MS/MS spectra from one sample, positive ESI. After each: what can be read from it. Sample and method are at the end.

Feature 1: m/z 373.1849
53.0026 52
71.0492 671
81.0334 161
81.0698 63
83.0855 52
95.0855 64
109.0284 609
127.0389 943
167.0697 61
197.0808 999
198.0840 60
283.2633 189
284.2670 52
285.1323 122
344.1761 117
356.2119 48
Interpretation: Ion formula probably C18H29O8+. tR 8.7 min.
Fragment ions: 285.1323 C14H21O6+ loss of C4H8O2 | 197.0808 C10H13O4+ loss of C8H16O4 | 167.0697 C9H11O3+ | 127.0389 C6H7O3+ | 109.0284 C6H5O2+ | 95.0855 C7H11+ | 83.0855 C6H11+ | 81.0698 C6H9+ | 81.0334 C5H5O+ | 71.0492 C4H7O+ | 53.0026 C3HO+

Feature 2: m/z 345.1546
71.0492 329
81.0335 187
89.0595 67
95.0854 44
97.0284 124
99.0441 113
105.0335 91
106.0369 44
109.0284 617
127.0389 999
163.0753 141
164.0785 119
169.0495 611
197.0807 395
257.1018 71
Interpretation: Ion formula probably C16H25O8+. tR 8.7 min.
Fragment ions: 257.1018 C12H17O6+ loss of C4H8O2 | 197.0807 C10H13O4+ loss of C6H12O4 | 169.0495 C8H9O4+ loss of C8H16O4 | 163.0753 C10H11O2+ loss of C6H14O6 | 127.0389 C6H7O3+ | 109.0284 C6H5O2+ | 105.0335 C7H5O+ | 99.0441 C5H7O2+ | 97.0284 C5H5O2+ | 95.0854 C7H11+ | 89.0595 C4H9O2+ | 81.0335 C5H5O+ | 71.0492 C4H7O+

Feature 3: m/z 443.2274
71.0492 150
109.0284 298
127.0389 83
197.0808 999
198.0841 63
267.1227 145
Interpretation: Ranked ion formulas (unconfirmed): C22H35O9+, score 0.88. If right, neutral C22H34O9, [M+H]+. Assuming C22H35O9+: fragments: 267.1227 C14H19O5+, 197.0808 C10H13O4+, 127.0389 C6H7O3+, 109.0284 C6H5O2+, 71.0492 C4H7O+. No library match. tR 8.5 min.

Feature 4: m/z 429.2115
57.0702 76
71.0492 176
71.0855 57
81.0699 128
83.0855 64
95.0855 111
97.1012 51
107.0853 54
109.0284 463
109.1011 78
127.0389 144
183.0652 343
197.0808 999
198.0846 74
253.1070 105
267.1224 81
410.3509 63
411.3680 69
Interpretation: Ion formula probably C21H33O9+. tR 8.5 min.
Fragment ions: 267.1224 C14H19O5+ loss of C7H14O4 | 253.1070 C13H17O5+ loss of C8H16O4 | 197.0808 C10H13O4+ | 183.0652 C9H11O4+ | 127.0389 C6H7O3+ | 109.1011 C8H13+ | 109.0284 C6H5O2+ | 107.0853 C8H11+ | 97.1012 C7H13+ | 95.0855 C7H11+ | 83.0855 C6H11+ | 81.0699 C6H9+ | 71.0855 C5H11+ | 71.0492 C4H7O+ | 57.0702 C4H9+

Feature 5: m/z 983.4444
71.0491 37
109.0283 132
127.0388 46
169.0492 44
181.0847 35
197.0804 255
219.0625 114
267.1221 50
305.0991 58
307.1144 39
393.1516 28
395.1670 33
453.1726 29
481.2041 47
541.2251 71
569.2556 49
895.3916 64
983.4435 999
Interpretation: Ion formula probably C46H72NaO21+. tR 9.0 min.
Fragment ions: 983.4435 C46H72NaO21+ (precursor) | 895.3916 C42H64NaO19+ loss of C4H8O2 | 569.2556 C26H42NaO12+ | 541.2251 C24H38NaO12+ | 481.2041 C22H34NaO10+ | 453.1726 C20H30NaO10+ | 395.1670 C18H28NaO8+ | 393.1516 C18H26NaO8+ | 307.1144 C14H20NaO6+ | 305.0991 C14H18NaO6+ | 267.1221 C14H19O5+ | 219.0625 C10H12NaO4+ | 197.0804 C10H13O4+ | 169.0492 C8H9O4+ | 127.0388 C6H7O3+ | 109.0283 C6H5O2+ | 71.0491 C4H7O+

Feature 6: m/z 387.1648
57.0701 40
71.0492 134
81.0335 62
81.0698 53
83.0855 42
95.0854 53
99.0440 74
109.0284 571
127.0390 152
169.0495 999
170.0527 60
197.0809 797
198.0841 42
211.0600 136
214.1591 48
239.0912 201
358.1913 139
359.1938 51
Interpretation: Ion formula probably C18H27O9+. tR 8.5 min.
Fragment ions: 239.0912 C12H15O5+ loss of C6H12O4 | 211.0600 C10H11O5+ loss of C8H16O4 | 197.0809 C10H13O4+ loss of C8H14O5 | 169.0495 C8H9O4+ | 127.0390 C6H7O3+ | 109.0284 C6H5O2+ | 99.0440 C5H7O2+ | 95.0854 C7H11+ | 83.0855 C6H11+ | 81.0698 C6H9+ | 81.0335 C5H5O+ | 71.0492 C4H7O+ | 57.0701 C4H9+
Chance of each structure for C18H28O10 [M+H-H2O]+: CC(=O)OCC1OC(O)C(OC(=O)C(C)C)C(OC(=O)C(C)C)C1OC(C)=O (in silico), p=0.04 | CC(=O)OCC1OC(O)C(OC(C)=O)C(OC(=O)C(C)C)C1OC(=O)C(C)C (in silico), p=0.03 | CC(=O)OCC1OC(O)C(OC(=O)C(C)C)C(OC(C)=O)C1OC(=O)C(C)C (in silico), p=0.03 | something else, p=0.90

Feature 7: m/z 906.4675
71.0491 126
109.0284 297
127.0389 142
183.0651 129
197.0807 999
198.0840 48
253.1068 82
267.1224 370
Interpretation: Fragments with one fitting formula: 127.0389 C6H7O3+, 109.0284 C6H5O2+, 71.0491 C4H7O+. No confident formula. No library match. tR 8.9 min.

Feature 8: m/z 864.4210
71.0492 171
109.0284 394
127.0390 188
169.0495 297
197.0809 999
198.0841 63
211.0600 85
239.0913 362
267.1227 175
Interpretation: Ion formula probably C40H66NO19+. tR 8.5 min.
Fragment ions: 267.1227 C14H19O5+ | 239.0913 C12H15O5+ | 211.0600 C10H11O5+ | 197.0809 C10H13O4+ | 169.0495 C8H9O4+ | 127.0390 C6H7O3+ | 109.0284 C6H5O2+ | 71.0492 C4H7O+
Chance of each structure for C40H62O19 [M+NH4]+: Sucrose acetate isobutyrate, CC(=O)OCC1OC(OC2(COC(C)=O)OC(COC(=O)C(C)C)C(OC(=O)C(C)C)C2OC(=O)C(C)C)C(OC(=O)C(C)C)C(OC(=O)C(C)C)C1OC(=O)C(C)C, p=0.48 | CC(=O)OCC1OC(OC2(COC(=O)C(C)C)OC(COC(C)=O)C(OC(=O)C(C)C)C2OC(=O)C(C)C)C(OC(=O)C(C)C)C(OC(=O)C(C)C)C1OC(=O)C(C)C, p=0.04 | something else, p=0.48

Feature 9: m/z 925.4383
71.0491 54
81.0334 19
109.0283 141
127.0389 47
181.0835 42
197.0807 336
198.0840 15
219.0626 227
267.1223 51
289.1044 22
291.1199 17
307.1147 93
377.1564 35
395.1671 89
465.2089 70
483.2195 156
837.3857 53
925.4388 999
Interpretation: Tentatively CC(C)C(=O)OCC1OC(OC2C(COC(=O)C(C)C)OC(OC(=O)C(C)C)C(OC(=O)C(C)C)C2OC(=O)C(C)C)C(OC(=O)C(C)C)C(OC(=O)C(C)C)C1OC(=O)C(C)C or a related isomer (C44H70O19, [M+Na]+). tR 9.1 min.
Fragment ions: 925.4388 C44H70NaO19+ (precursor) | 837.3857 C40H62NaO17+ loss of C4H8O2 | 483.2195 C22H36NaO10+ | 465.2089 C22H34NaO9+ | 395.1671 C18H28NaO8+ | 377.1564 C18H26NaO7+ | 307.1147 C14H20NaO6+ | 291.1199 C14H20NaO5+ | 289.1044 C14H18NaO5+ | 267.1223 C14H19O5+ | 219.0626 C10H12NaO4+ | 197.0807 C10H13O4+ | 181.0835 C8H14NaO3+ | 127.0389 C6H7O3+ | 109.0283 C6H5O2+ | 81.0334 C5H5O+ | 71.0491 C4H7O+
Chance of each structure for C44H70O19 [M+Na]+: CC(C)C(=O)OCC1OC(OC2(COC(=O)C(C)C)OC(COC(=O)C(C)C)C(OC(=O)C(C)C)C2OC(=O)C(C)C)C(OC(=O)C(C)C)C(OC(=O)C(C)C)C1OC(=O)C(C)C, p=0.24 | CCCC(=O)OCC1OC(OC2C(COC(=O)CCC)OC(COC(=O)CCC)(OC(=O)CCC)C2OC(=O)CCC)C(OC(=O)CCC)C(OC(=O)CCC)C1OC(=O)CCC, p=0.11 | CC(C)C(=O)OCC1OC(OC2C(COC(=O)C(C)C)OC(OC(=O)C(C)C)C(OC(=O)C(C)C)C2OC(=O)C(C)C)C(OC(=O)C(C)C)C(OC(=O)C(C)C)C1OC(=O)C(C)C, p=0.08 | CC(C)C(=O)OCC1OC(OC2OC(COC(=O)C(C)C)C(OC(=O)C(C)C)C(OC(=O)C(C)C)C2OC(=O)C(C)C)C(OC(=O)C(C)C)C(OC(=O)C(C)C)C1OC(=O)C(C)C, p=0.07 | CCCC(=O)OCC1OC(OC2(COC(=O)CCC)OC(COC(=O)CCC)C(OC(=O)CCC)C2OC(=O)CCC)C(OC(=O)CCC)C(OC(=O)CCC)C1OC(=O)CCC, p=0.07 | something else, p=0.43

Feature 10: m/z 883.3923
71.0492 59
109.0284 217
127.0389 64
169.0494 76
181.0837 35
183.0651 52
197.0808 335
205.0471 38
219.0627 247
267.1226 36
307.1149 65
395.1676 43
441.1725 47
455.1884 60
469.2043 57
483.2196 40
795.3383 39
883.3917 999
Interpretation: Ion formula probably C41H64NaO19+. tR 8.5 min.
Fragment ions: 883.3917 C41H64NaO19+ (precursor) | 795.3383 C37H56NaO17+ loss of C4H8O2 | 483.2196 C22H36NaO10+ | 469.2043 C21H34NaO10+ | 455.1884 C20H32NaO10+ | 441.1725 C19H30NaO10+ | 395.1676 C18H28NaO8+ | 307.1149 C14H20NaO6+ | 267.1226 C14H19O5+ | 219.0627 C10H12NaO4+ | 205.0471 C9H10NaO4+ | 197.0808 C10H13O4+ | 183.0651 C9H11O4+ | 181.0837 C8H14NaO3+ | 169.0494 C8H9O4+ | 127.0389 C6H7O3+ | 109.0284 C6H5O2+ | 71.0492 C4H7O+

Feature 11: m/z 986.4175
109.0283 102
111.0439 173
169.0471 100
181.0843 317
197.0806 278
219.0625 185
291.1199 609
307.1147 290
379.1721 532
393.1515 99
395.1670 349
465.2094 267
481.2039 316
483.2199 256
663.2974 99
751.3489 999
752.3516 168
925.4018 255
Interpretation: Fragments with one fitting formula: 111.0439 C6H7O2+, 109.0283 C6H5O2+. No confident formula. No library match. tR 9.0 min.

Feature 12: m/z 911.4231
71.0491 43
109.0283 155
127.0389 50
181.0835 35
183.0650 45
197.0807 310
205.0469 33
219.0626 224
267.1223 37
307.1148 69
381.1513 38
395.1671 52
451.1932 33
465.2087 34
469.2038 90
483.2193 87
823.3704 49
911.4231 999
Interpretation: Fragments with one fitting formula: 127.0389 C6H7O3+, 109.0283 C6H5O2+, 71.0491 C4H7O+. No confident formula. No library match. tR 8.9 min.

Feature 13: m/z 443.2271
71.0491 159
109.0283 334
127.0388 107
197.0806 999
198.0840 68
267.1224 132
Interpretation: Ranked ion formulas (unconfirmed): C22H35O9+, score 0.85. If right, neutral C22H34O9, [M+H]+. Assuming C22H35O9+: fragment formulas: 267.1224 C14H19O5+, 197.0806 C10H13O4+, 127.0388 C6H7O3+, 109.0283 C6H5O2+, 71.0491 C4H7O+. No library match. tR 9.0 min.

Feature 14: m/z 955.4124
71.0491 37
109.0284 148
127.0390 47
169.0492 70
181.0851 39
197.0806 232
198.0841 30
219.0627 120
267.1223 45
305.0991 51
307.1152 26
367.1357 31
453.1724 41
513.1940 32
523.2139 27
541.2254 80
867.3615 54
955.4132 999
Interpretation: Fragments with one fitting formula: 127.0390 C6H7O3+, 109.0284 C6H5O2+, 71.0491 C4H7O+. No confident formula. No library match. tR 8.6 min.

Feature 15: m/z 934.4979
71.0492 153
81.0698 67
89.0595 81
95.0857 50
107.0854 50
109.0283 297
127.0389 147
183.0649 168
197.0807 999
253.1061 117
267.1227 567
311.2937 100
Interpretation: Fragments with one fitting formula: 127.0389 C6H7O3+, 109.0283 C6H5O2+, 107.0854 C8H11+, 95.0857 C7H11+, 89.0595 C4H9O2+, 81.0698 C6H9+, 71.0492 C4H7O+. No confident formula. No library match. tR 8.9 min.

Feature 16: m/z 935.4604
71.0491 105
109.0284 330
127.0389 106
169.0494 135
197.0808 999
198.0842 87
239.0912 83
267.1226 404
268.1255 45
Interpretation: Fragments with one fitting formula: 169.0494 C8H9O4+, 127.0389 C6H7O3+, 109.0284 C6H5O2+, 71.0491 C4H7O+. No confident formula. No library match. tR 8.7 min.

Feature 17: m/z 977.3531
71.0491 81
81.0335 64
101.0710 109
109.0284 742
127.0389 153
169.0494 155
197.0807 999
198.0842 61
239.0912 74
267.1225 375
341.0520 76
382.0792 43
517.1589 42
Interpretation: Fragments with one fitting formula: 169.0494 C8H9O4+, 127.0389 C6H7O3+, 109.0284 C6H5O2+, 101.0710 C4H9N2O+, 81.0335 C5H5O+, 71.0491 C4H7O+. No confident formula. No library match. tR 8.7 min.

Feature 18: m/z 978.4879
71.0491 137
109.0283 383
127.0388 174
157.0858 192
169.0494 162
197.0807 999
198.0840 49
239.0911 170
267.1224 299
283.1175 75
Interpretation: Fragments with one fitting formula: 169.0494 C8H9O4+, 157.0858 C8H13O3+, 127.0388 C6H7O3+, 109.0283 C6H5O2+, 71.0491 C4H7O+. No confident formula. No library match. tR 9.0 min.

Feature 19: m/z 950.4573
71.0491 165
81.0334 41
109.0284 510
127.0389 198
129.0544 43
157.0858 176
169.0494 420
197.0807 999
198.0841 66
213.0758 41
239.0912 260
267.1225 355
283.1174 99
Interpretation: Fragments with one fitting formula: 169.0494 C8H9O4+, 157.0858 C8H13O3+, 127.0389 C6H7O3+, 109.0284 C6H5O2+, 71.0491 C4H7O+. No confident formula. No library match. tR 8.6 min.

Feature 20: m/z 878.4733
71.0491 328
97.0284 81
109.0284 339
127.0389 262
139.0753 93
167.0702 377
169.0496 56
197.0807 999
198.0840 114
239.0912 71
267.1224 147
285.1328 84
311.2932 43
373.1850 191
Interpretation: Ion formula probably C42H72NO18+. tR 8.4 min.
Fragment ions: 373.1850 C18H29O8+ | 311.2932 C20H39O2+ | 285.1328 C14H21O6+ | 267.1224 C14H19O5+ | 239.0912 C12H15O5+ | 197.0807 C10H13O4+ | 169.0496 C8H9O4+ | 167.0702 C9H11O3+ | 139.0753 C8H11O2+ | 127.0389 C6H7O3+ | 109.0284 C6H5O2+ | 97.0284 C5H5O2+ | 71.0491 C4H7O+

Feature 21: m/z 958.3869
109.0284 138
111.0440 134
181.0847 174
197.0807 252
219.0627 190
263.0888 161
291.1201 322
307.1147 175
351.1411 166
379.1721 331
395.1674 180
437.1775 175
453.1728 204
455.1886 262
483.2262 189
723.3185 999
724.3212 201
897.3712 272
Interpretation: Fragments with one fitting formula: 111.0440 C6H7O2+, 109.0284 C6H5O2+. No confident formula. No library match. tR 8.6 min.

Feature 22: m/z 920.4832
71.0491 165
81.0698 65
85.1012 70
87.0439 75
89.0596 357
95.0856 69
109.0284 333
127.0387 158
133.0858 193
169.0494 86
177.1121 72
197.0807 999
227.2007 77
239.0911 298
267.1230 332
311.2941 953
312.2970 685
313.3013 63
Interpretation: Ion formula probably C44H74NO19+. tR 8.8 min.
Fragment ions: 311.2941 C20H39O2+ | 267.1230 C14H19O5+ | 239.0911 C12H15O5+ | 227.2007 C14H27O2+ | 197.0807 C10H13O4+ | 177.1121 C8H17O4+ | 169.0494 C8H9O4+ | 133.0858 C6H13O3+ | 127.0387 C6H7O3+ | 109.0284 C6H5O2+ | 95.0856 C7H11+ | 89.0596 C4H9O2+ | 87.0439 C4H7O2+ | 85.1012 C6H13+ | 81.0698 C6H9+ | 71.0491 C4H7O+
Chance of each structure for C44H70O19 [M+NH4]+: CC(C)C(=O)OCC1OC(OC2(COC(=O)C(C)C)OC(COC(=O)C(C)C)C(OC(=O)C(C)C)C2OC(=O)C(C)C)C(OC(=O)C(C)C)C(OC(=O)C(C)C)C1OC(=O)C(C)C, p=0.21 | CC(C)C(=O)OCC1OC(OC2C(COC(=O)C(C)C)OC(OC(=O)C(C)C)C(OC(=O)C(C)C)C2OC(=O)C(C)C)C(OC(=O)C(C)C)C(OC(=O)C(C)C)C1OC(=O)C(C)C, p=0.14 | CC(C)C(=O)OCC1OC(OC2OC(COC(=O)C(C)C)C(OC(=O)C(C)C)C(OC(=O)C(C)C)C2OC(=O)C(C)C)C(OC(=O)C(C)C)C(OC(=O)C(C)C)C1OC(=O)C(C)C, p=0.08 | CCCC(=O)OCC1OC(OC2C(COC(=O)CCC)OC(COC(=O)CCC)(OC(=O)CCC)C2OC(=O)CCC)C(OC(=O)CCC)C(OC(=O)CCC)C1OC(=O)CCC, p=0.03 | something else, p=0.54

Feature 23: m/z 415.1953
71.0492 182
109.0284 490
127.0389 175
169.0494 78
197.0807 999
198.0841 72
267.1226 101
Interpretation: Ion formula probably C20H31O9+. tR 8.6 min.
Fragment ions: 267.1226 C14H19O5+ loss of C6H12O4 | 197.0807 C10H13O4+ | 169.0494 C8H9O4+ | 127.0389 C6H7O3+ | 109.0284 C6H5O2+ | 71.0492 C4H7O+

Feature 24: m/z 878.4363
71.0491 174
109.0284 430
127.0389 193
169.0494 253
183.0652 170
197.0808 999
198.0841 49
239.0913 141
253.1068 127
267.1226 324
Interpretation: Fragments with one fitting formula: 169.0494 C8H9O4+, 127.0389 C6H7O3+, 109.0284 C6H5O2+, 71.0491 C4H7O+. No confident formula. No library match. tR 8.5 min.

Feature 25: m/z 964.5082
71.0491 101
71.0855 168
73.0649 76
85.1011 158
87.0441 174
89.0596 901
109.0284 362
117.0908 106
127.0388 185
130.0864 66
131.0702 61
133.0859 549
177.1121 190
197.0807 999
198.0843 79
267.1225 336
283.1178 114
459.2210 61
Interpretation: Fragments with one fitting formula: 133.0859 C6H13O3+, 131.0702 C6H11O3+, 130.0864 C6H12NO2+, 127.0388 C6H7O3+, 117.0908 C6H13O2+, 109.0284 C6H5O2+, 89.0596 C4H9O2+, 87.0441 C4H7O2+, 85.1011 C6H13+, 73.0649 C4H9O+, 71.0855 C5H11+, 71.0491 C4H7O+. No confident formula. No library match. tR 8.5 min.

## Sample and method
Source given for the study: built environment
Mass spectrometer: Q Exactive
Preparation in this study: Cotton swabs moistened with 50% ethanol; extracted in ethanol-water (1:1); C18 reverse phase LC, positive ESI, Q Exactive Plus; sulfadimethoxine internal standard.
Material: metal surface swab
Setting: office building
Extract: 50% ethanol
Surface location: flag
Method: C18 positive ESI Q Exactive Plus
Study: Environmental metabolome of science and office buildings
Keywords: built environment
Accession: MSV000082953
